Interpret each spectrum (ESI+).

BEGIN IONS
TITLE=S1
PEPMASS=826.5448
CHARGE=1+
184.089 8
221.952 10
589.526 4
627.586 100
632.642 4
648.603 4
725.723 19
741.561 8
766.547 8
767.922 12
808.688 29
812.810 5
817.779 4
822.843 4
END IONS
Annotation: Tentative composition C41H81NO13P+. Another ion of the same compound would help confirm this. RT 2572 s.

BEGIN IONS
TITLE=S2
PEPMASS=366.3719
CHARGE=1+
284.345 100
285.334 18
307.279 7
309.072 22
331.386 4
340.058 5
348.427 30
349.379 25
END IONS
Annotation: Ion formula C24H48NO+; adduct and structure open. A better scan would help confirm this. RT 2574 s.

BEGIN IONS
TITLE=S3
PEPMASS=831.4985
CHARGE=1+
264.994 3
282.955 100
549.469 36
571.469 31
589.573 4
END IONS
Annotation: Tentative composition C41H77NaO13P+. A better scan would help confirm this. RT 2575 s.

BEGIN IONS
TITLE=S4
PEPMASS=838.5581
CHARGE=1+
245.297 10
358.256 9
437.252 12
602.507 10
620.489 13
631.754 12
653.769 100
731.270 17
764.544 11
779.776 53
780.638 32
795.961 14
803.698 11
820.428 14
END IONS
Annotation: Tentative composition C46H81NO10P+. A better scan would help confirm this. Much of the strong signal is not assigned to this ion. RT 2579 s.

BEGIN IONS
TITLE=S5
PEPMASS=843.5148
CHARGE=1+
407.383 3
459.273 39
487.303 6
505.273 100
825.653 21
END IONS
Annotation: Tentative composition C46H77NaO10P+. A better scan would help confirm this. RT 2582 s.

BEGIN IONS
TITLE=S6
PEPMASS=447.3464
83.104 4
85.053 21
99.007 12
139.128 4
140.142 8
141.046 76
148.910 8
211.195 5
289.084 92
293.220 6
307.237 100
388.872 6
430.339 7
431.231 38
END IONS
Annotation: Ion formula C28H47O4+; adduct and structure open. A better scan would help confirm this. Much of the strong signal is not assigned to this ion. RT 2587 s.

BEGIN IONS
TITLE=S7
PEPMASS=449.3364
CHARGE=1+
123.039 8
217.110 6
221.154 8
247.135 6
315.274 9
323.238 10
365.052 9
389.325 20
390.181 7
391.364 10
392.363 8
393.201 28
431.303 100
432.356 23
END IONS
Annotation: Tentative composition C26H45N2O4+. Estimated probability 0.55. RT 2590 s.
Fragment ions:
  431.303 C26H41NO4+•
  323.238 C23H31O+
  221.154 C14H21O2+
  123.039 C2H7N2O4+

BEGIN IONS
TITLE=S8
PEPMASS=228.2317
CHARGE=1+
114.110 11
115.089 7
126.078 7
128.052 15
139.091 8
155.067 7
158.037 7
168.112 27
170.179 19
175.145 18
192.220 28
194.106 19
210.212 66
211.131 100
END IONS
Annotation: Tentative composition C14H30NO+. A better scan would help confirm this. RT 2600 s.

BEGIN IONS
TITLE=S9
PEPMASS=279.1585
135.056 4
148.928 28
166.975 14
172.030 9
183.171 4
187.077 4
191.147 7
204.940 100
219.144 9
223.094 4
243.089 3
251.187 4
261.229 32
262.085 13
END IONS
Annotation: Tentative composition C16H23O4+. A better scan would help confirm this. Much of the strong signal is not assigned to this ion. RT 2606 s.

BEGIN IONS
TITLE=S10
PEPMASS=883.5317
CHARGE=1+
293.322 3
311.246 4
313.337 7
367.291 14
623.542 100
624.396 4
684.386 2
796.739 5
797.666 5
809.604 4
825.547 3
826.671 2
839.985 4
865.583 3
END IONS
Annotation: Ion formula C47H80O13P+; adduct and structure open. A better scan would help confirm this. RT 2608 s.

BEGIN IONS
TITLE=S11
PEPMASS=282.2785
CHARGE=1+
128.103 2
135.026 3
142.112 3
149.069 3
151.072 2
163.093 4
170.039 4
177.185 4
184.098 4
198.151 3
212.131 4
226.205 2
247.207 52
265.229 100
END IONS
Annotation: Tentative composition C18H36NO+. Much of the strong signal is not assigned to this ion. RT 2614 s.

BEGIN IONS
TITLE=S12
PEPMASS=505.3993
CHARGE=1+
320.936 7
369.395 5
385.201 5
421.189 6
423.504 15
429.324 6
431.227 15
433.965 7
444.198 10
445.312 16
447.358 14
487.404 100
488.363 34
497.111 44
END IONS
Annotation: Tentative composition C30H53N2O4+. A better scan would help confirm this. RT 2615 s.

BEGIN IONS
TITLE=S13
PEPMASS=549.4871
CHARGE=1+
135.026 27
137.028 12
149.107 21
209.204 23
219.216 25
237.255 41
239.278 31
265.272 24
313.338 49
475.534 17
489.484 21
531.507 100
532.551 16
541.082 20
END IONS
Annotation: Ion formula C35H65O4+; adduct and structure open. A better scan would help confirm this. RT 2618 s.

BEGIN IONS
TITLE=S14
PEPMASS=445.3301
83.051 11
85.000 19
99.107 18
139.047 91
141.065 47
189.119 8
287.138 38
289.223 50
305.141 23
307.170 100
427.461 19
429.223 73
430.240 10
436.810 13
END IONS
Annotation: Tentative composition C28H45O4+. A better scan would help confirm this. Much of the strong signal is not assigned to this ion. RT 2622 s.

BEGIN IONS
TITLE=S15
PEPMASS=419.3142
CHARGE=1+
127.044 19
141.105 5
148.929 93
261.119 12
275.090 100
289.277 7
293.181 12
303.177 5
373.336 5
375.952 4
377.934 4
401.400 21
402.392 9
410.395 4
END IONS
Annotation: Tentative composition C26H43O4+. Much of the strong signal is not assigned to this ion. RT 2623 s.

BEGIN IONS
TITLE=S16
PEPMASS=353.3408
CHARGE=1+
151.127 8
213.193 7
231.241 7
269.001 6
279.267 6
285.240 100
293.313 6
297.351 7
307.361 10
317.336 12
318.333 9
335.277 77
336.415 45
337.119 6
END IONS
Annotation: Ion formula C23H45O2+; adduct and structure open. A better scan would help confirm this. Much of the strong signal is not assigned to this ion. RT 2624 s.

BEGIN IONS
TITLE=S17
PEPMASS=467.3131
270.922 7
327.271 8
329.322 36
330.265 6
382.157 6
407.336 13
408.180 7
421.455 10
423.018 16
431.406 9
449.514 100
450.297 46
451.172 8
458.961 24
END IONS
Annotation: Tentative composition C28H44NaO4+. Another ion of the same compound would help confirm this. RT 2626 s.

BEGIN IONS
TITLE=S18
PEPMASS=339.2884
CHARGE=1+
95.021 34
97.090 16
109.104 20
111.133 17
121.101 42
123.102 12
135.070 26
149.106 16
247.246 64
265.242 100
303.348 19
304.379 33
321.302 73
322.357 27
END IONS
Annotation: Tentative composition C21H39O3+. RT 2631 s.

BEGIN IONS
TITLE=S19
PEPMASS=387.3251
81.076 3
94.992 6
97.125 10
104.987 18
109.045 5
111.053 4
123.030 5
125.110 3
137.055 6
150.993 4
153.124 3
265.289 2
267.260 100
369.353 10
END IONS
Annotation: Ion formula C26H43O2+; adduct and structure open. A better scan would help confirm this. Much of the strong signal is not assigned to this ion. RT 2633 s.

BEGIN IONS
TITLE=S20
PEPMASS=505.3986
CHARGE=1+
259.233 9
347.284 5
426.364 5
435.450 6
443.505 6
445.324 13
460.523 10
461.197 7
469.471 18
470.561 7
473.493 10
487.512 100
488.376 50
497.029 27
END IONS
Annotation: Tentative composition C30H53N2O4+. A better scan would help confirm this. RT 2673 s.

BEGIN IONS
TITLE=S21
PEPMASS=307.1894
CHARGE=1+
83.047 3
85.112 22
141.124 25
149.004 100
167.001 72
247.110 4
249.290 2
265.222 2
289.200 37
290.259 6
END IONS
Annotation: Ion formula C18H27O4+; adduct and structure open. A better scan would help confirm this. Much of the strong signal is not assigned to this ion. RT 2680 s.

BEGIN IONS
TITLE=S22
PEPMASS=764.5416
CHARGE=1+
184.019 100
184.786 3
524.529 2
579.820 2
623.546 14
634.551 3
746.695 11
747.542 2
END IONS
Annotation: Tentative composition C40H79NO10P+. Much of the strong signal is not assigned to this ion. RT 2685 s.

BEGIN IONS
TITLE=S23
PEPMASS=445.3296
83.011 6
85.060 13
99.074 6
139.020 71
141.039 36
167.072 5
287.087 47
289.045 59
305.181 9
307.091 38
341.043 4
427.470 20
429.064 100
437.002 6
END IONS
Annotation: Tentative composition C28H45O4+. A better scan would help confirm this. Much of the strong signal is not assigned to this ion. RT 2687 s.

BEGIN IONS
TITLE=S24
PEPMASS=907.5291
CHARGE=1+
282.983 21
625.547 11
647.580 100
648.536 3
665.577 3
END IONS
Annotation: Ion formula C47H81NaO13P+; adduct and structure open. A better scan would help confirm this. RT 2700 s.

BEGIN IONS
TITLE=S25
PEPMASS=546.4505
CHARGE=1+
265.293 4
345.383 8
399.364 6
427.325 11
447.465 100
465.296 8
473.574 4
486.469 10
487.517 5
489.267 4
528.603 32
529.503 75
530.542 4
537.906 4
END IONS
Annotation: Ion formula C34H60NO4+; adduct and structure open. A better scan would help confirm this. Much of the strong signal is not assigned to this ion. RT 2703 s.

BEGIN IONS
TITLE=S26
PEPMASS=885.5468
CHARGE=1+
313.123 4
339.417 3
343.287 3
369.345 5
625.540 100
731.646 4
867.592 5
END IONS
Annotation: Likely the lipid PI 38:5 (C47H81O13P, [M+H]+). A better scan would help confirm this. Estimated probability 0.71. RT 2704 s.
Fragment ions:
  625.540 C38H73O6+

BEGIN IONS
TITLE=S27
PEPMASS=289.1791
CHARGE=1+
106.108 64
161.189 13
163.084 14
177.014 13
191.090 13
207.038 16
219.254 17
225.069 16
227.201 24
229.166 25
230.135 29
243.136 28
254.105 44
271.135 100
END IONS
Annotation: Tentative composition C18H25O3+. A better scan would help confirm this. Much of the strong signal is not assigned to this ion. RT 2706 s.

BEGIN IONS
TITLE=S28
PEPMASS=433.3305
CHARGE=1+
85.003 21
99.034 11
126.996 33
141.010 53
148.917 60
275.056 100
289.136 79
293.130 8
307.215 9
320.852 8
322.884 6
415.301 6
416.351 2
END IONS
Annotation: Tentative composition C27H45O4+. A better scan would help confirm this. Much of the strong signal is not assigned to this ion. RT 2708 s.

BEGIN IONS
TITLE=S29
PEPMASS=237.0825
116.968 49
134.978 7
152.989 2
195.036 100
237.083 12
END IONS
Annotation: Reads as calcium adduct ion (CaC8H21O3S+). Estimated probability 0.93. RT 2708 s.

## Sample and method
Source: Homo sapiens
Instrument: LTQ Orbitrap Velos
Method: lipidomics, positive mode
Treatment: MERS-CoV delta35 mutant infection
Time: 3 hours
Material: Calu-3 2B4 cells
Dataset: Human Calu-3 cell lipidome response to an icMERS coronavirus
